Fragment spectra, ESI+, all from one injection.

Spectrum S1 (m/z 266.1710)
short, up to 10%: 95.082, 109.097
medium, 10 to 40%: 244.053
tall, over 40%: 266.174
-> C13H25NNaO3+; most likely C13H25NO3 as [M+Na]+. No structure assigned. This ion alone may not settle the call. Confidence 0.76. tR 4.1 min.

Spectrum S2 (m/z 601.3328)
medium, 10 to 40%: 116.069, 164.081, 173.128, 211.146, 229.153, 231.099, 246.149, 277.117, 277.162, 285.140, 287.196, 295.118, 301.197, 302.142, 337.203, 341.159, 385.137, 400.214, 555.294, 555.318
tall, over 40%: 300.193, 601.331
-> Losses from the precursor: C2H6O to 555.294. Low-mass fragments fit 116.069 C5H10NO2+. tR 3.1 min.

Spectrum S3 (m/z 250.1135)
short, up to 10%: 228.972, 247.095
medium, 10 to 40%: 99.077, 135.113, 174.088, 182.049 [C6H8N5S+], 194.049 [C7H8N5S+], 194.172, 234.193
tall, over 40%: 250.110 [C11H16N5S+ precursor]
-> C11H16N5S+; most likely C11H15N5S as [M+H]+. No structure assigned. This scan alone may not settle the call. Confidence 0.75. tR 4.0 min.
Chance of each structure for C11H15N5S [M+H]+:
  N-(3-methylbut-2-enyl)-2-methylsulfanyl-7H-purin-6-amine, CSc1nc(NCC=C(C)C)c2[nH]cnc2n1 (43%)
  none of these (57%)

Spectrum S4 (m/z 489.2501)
short, up to 10%: 121.075, 138.064 [C6H8N3O+], 155.062, 167.116 [C9H15N2O+], 227.106, 239.203, 245.074, 268.114, 284.032, 309.148, 318.043, 337.031, 351.131, 392.179, 397.180, 429.106
medium, 10 to 40%: 246.133
tall, over 40%: 245.129
-> The ion is C28H33N4O4+. This scan alone may not settle the call. Confidence 0.97. tR 2.8 min.

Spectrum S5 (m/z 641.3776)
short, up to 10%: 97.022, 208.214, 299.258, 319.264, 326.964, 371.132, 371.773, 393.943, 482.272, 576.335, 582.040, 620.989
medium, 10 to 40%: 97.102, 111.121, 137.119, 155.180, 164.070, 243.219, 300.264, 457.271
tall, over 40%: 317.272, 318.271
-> Ion formula probably C30H57O14+. This scan alone may not settle the call. tR 5.5 min.

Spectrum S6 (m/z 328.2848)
medium, 10 to 40%: 91.062, 96.087, 207.126, 221.219, 325.856, 326.380
tall, over 40%: 90.054 [C3H8NO2+], 328.281 [C19H38NO3+ precursor]
-> [M+H]+ of C19H37NO3; a weak lead is Ala-C16:0, CCCCCCCCCCCCCCCC(=O)NC(C)C(=O)O or something close to it. Confidence 0.63. tR 6.9 min.
Chance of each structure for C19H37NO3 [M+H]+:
  Ala-C16:0, CCCCCCCCCCCCCCCC(=O)NC(C)C(=O)O (49%)
  none of these (51%)

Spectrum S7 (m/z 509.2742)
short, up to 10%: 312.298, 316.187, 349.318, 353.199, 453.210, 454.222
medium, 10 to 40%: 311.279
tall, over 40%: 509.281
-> Ion formula probably C29H43NaO4P+. This ion alone may not settle the call. tR 6.9 min.

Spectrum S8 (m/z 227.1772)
short, up to 10%: 86.097 [C5H12N+], 114.091 [C6H12NO+], 143.115, 199.156, 200.171
medium, 10 to 40%: 199.188
tall, over 40%: 227.174 [C12H23N2O2+ precursor]
-> The ion is C12H23N2O2+. Class: Carboxylic acids and derivatives. This scan alone may not settle the call. Confidence 0.94. tR 3.3 min.

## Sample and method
Species: Staphylococcus aureus
Acquired on: maXis
Extract: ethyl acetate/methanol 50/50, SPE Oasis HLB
Clinical group: atopic dermatitis
Material: bacterial isolate extract
Title: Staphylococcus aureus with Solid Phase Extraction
